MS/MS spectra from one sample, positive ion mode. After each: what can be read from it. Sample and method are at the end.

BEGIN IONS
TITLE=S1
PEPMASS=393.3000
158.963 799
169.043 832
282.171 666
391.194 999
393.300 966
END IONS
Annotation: Best ion formula, uncertain: C22H42NaO4+. Eluted at 48.0 min.

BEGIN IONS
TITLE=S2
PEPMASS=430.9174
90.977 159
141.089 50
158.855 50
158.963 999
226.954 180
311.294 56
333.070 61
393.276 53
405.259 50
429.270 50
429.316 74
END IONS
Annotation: Reads as salt cluster ion (C6H6O12Na7+). Eluted at 48.0 min.

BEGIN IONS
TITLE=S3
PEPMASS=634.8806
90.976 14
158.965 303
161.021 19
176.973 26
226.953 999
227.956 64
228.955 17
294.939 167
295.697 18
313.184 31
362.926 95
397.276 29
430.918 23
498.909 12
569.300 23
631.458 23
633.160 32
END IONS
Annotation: Reads as inorganic or metal-containing ion. Eluted at 48.0 min.

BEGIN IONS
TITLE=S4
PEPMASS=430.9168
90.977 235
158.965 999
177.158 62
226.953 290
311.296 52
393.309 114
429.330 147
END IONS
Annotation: Reads as inorganic or metal-containing ion. Eluted at 48.0 min.

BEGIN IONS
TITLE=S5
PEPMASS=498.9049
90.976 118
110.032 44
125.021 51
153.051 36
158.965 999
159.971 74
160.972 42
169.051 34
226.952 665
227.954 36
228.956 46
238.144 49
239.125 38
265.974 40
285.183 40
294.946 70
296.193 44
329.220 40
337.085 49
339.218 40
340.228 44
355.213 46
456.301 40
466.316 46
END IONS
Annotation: Reads as inorganic or metal-containing ion. Eluted at 48.0 min.

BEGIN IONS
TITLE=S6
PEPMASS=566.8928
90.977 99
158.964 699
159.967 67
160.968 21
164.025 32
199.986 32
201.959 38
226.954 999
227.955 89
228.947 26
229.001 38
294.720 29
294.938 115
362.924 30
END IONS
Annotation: Reads as inorganic or metal-containing ion. Eluted at 48.0 min.

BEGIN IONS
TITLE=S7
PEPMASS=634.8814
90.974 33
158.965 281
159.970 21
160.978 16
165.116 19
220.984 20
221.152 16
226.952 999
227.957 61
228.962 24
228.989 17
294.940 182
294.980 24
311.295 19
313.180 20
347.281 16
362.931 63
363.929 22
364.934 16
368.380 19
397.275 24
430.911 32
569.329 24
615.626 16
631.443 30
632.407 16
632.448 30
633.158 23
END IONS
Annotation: Reads as inorganic or metal-containing ion. Eluted at 48.1 min.

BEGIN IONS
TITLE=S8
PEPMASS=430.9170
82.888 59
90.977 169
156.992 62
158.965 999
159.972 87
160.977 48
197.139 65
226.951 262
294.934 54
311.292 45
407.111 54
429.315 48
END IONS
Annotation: Reads as inorganic or metal-containing ion. Eluted at 48.1 min.

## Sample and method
Organism or sample type: Pseudomonas aeruginosa
Acquired on: maXis
Preparation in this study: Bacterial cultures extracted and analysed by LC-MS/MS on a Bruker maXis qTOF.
Sample metadata: treatment: pyocyanin; genotype: phzF2 transposon insertion mutant; strain: PAO1 phzF2 transposon mutant
Dataset: Paeruginosa PAO1 - PhzF2 metabolomics
